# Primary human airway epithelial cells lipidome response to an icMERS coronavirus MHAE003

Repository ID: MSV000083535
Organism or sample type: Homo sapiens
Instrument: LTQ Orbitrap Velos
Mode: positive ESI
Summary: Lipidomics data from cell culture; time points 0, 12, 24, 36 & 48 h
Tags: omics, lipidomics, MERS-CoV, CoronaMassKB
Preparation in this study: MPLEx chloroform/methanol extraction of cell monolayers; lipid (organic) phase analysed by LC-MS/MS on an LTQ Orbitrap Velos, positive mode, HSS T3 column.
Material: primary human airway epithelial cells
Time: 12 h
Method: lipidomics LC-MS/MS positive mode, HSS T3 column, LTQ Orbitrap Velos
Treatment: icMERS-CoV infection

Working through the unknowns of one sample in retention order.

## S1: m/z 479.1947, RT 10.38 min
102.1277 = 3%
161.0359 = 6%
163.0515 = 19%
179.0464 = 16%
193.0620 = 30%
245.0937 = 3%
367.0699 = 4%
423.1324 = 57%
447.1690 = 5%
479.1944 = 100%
Ion formula probably C21H37O8P2+.

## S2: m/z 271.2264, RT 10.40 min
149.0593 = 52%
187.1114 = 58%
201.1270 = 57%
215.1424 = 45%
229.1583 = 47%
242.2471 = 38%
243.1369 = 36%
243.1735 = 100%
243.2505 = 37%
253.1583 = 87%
Ion formula probably C16H31O3+. The call may need more than this one scan.

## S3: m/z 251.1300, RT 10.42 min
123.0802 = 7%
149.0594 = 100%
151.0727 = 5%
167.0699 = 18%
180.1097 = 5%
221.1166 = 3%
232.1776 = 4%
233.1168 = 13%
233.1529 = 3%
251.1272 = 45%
Likely formula C14H18O4 ([M+H]+, ion C14H19O4+).

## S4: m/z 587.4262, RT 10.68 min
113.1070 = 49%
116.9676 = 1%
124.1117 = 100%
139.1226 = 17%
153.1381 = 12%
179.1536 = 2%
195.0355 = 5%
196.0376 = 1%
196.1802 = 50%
By mass alone: 139.1226 C8H15N2+, 124.1117 C8H14N+, 113.1070 C6H13N2+.

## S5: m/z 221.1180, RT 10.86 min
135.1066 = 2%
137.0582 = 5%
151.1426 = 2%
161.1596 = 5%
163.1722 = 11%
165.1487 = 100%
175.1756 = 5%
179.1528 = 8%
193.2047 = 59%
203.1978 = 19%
Composition C13H17O3+; not identified further. A better scan would help confirm this. Much of the strong signal is not assigned to this ion.

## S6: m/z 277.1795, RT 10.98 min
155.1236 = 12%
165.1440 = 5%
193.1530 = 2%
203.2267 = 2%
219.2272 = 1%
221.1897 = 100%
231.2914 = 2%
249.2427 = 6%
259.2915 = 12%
Ion formula probably C17H25O3+.

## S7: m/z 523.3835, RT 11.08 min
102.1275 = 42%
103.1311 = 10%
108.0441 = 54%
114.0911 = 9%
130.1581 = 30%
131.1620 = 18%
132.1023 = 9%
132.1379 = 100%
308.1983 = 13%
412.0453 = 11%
By mass alone: 132.1379 C7H18NO+, 130.1581 C8H20N+, 102.1275 C6H16N+.

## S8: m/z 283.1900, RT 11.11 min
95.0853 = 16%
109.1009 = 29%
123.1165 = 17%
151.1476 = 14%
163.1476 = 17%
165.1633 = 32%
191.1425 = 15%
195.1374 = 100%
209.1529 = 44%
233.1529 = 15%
Likely formula C16H26O4 ([M+H]+, ion C16H27O4+).

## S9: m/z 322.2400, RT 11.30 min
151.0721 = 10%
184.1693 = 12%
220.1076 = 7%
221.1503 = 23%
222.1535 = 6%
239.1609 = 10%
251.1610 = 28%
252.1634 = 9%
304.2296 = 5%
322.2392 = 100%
Neutral losses: H2O to 304.2296.

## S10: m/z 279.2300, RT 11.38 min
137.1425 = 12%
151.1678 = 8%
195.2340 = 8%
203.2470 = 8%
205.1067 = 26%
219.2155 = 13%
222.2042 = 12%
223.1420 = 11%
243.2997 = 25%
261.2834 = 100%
Composition C18H31O2+; not identified further. A better scan would help confirm this. Much of the strong signal is not assigned to this ion.

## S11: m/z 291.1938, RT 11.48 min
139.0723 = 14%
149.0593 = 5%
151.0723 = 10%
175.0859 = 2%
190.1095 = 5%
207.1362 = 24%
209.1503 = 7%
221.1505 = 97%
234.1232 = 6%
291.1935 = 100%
Ion formula probably C18H27O3+. The call may need more than this one scan.

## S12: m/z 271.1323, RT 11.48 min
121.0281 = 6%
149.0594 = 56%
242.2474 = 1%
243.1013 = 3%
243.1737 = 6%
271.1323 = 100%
Likely bis(4-ethoxyphenyl)methanone, CCOc1ccc(C(=O)c2ccc(OCC)cc2)cc1 (C17H18O3, [M+H]+). Class: Benzene and substituted derivatives.
Chance of each structure for C17H18O3 [M+H]+: 0.75 bis(4-ethoxyphenyl)methanone, CCOc1ccc(C(=O)c2ccc(OCC)cc2)cc1; 0.03 bis(3-ethyl-4-hydroxyphenyl)methanone, CCc1cc(C(=O)c2ccc(O)c(CC)c2)ccc1O; 0.22 not listed

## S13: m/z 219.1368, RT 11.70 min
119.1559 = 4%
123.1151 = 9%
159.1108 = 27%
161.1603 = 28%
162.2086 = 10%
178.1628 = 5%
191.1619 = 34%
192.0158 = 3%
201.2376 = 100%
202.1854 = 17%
Composition C14H19O2+; not identified further. A better scan would help confirm this. Much of the strong signal is not assigned to this ion.

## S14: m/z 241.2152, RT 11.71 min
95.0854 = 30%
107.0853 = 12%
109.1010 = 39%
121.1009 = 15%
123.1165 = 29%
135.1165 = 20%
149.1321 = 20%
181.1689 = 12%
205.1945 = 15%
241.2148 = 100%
Likely formula C15H28O2 ([M+H]+, ion C15H29O2+).

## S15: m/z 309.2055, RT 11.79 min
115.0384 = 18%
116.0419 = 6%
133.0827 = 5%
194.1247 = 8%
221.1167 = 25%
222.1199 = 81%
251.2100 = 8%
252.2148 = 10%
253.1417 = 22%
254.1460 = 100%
Composition C18H29O4+; not identified further. A better scan would help confirm this. Much of the strong signal is not assigned to this ion.

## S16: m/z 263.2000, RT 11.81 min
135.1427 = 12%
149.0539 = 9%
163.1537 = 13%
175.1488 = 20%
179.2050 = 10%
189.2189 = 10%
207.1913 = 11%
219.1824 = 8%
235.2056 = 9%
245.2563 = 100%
Assigned ions: 235.2056 C16H27O+, 175.1488 C13H19+. Ion formula probably C17H27O2+. Much of the strong signal is not assigned to this ion.

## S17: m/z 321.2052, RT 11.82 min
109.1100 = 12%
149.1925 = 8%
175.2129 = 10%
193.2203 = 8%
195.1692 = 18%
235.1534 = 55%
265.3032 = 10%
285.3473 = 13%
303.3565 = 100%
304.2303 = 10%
Ion formula probably C19H29O4+. A better scan would help confirm this. Much of the strong signal is not assigned to this ion.

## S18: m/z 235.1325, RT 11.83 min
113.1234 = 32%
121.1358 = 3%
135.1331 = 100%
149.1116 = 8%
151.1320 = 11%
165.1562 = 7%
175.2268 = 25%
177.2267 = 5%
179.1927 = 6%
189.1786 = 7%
Composition C14H19O3+; not identified further. A better scan would help confirm this. Much of the strong signal is not assigned to this ion.

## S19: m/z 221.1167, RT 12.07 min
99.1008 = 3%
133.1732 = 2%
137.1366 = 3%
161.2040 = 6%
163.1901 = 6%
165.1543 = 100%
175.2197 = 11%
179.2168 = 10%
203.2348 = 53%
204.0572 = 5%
Composition C13H17O3+; not identified further. A better scan would help confirm this. Much of the strong signal is not assigned to this ion.

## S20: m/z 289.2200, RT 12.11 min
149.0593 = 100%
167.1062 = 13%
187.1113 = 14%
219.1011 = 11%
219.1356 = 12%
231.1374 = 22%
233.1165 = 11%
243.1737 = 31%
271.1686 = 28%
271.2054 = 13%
No confident match or formula.

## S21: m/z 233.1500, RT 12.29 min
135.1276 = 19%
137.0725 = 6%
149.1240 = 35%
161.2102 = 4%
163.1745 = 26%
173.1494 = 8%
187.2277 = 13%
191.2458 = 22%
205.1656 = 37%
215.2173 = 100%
Ion formula probably C13H22NaO2+. This ion alone may not settle the call. Much of the strong signal is not assigned to this ion.

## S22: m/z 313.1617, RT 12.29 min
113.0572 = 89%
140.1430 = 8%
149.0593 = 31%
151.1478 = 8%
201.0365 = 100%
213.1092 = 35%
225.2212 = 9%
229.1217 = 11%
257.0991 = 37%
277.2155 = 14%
Likely formula C14H26O6 ([M+Na]+, ion C14H26NaO6+).
Chance of each structure for C14H26O6 [M+Na]+: 0.14 CC(C)(C)OC(=O)OCCCCOC(=O)OC(C)(C)C (in silico); 0.86 not listed

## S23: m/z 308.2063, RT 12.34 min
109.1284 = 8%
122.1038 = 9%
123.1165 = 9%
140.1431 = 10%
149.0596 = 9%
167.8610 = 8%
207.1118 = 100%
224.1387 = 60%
By mass alone: 140.1431 C9H18N+.

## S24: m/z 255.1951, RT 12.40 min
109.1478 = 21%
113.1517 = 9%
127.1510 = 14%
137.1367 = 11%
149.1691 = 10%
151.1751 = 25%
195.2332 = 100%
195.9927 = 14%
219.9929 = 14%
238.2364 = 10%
Composition C15H27O3+; not identified further. A better scan would help confirm this. Much of the strong signal is not assigned to this ion.

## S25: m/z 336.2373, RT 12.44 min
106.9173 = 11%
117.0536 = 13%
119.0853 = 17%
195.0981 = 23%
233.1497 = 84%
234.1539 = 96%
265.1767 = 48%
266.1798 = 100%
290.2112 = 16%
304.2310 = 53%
By mass alone: 119.0853 C9H11+, 117.0536 C5H9O3+.

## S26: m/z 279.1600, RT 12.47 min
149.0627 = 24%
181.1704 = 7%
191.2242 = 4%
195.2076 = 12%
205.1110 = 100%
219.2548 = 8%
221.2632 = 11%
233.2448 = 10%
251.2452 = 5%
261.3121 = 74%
Composition C16H23O4+; not identified further. A better scan would help confirm this. Much of the strong signal is not assigned to this ion.

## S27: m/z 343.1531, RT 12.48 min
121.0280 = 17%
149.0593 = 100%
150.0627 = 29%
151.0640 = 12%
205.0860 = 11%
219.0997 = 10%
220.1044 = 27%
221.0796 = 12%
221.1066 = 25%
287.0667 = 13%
Probably not a sample metabolite as such: calcium adduct ion, CaC14H27N2O5+.

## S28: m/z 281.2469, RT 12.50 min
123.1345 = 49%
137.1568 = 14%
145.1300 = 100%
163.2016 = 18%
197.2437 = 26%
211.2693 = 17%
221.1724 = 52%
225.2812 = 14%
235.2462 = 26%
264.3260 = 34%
Composition C18H33O2+; not identified further. A better scan would help confirm this. Much of the strong signal is not assigned to this ion.

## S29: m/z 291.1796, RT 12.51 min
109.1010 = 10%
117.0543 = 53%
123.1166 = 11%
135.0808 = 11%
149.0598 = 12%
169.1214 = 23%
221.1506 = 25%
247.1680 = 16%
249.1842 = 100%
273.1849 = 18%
Ion formula probably C14H27O6+. This ion alone may not settle the call.

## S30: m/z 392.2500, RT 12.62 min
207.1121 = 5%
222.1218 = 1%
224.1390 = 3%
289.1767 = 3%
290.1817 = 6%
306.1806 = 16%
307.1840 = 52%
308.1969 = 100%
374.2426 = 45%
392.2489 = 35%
Tentative formulas, best first: C19H35N3NaO4+, score 0.21.

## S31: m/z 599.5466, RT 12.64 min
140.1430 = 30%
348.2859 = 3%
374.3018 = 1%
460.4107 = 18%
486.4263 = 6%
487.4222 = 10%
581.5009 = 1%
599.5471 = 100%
Likely formula C35H66N8 ([M+H]+, ion C35H67N8+). Class: Organonitrogen compounds.
Chance of each structure for C35H66N8 [M+H]+: 0.25 CC(C)(C)CC(C)(C)Nc1nc2nc(n1)N(C1CC(C)(C)NC(C)(C)C1)CCCCCCN2C1CC(C)(C)NC(C)(C)C1; 0.06 Cc1nc(NC2CCCCC2)nc(N(CCCCCCN(C)C2CC(C)(C)NC(C)(C)C2)C2CC(C)(C)NC(C)(C)C2)n1; 0.69 not listed

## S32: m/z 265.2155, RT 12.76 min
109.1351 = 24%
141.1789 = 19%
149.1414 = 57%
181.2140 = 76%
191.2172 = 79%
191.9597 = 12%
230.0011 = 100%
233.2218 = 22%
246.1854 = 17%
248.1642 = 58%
Composition C17H29O2+; not identified further. A better scan would help confirm this. Much of the strong signal is not assigned to this ion.

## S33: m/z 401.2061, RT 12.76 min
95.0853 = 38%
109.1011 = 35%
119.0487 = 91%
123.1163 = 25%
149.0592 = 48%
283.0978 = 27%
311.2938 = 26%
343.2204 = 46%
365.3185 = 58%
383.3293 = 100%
By mass alone: 123.1163 C9H15+, 109.1011 C8H13+, 95.0853 C7H11+.

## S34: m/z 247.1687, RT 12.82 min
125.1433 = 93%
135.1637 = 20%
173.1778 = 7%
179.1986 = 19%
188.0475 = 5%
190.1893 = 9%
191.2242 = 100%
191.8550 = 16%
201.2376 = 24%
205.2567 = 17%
Composition C16H23O2+; not identified further. A better scan would help confirm this. Much of the strong signal is not assigned to this ion.
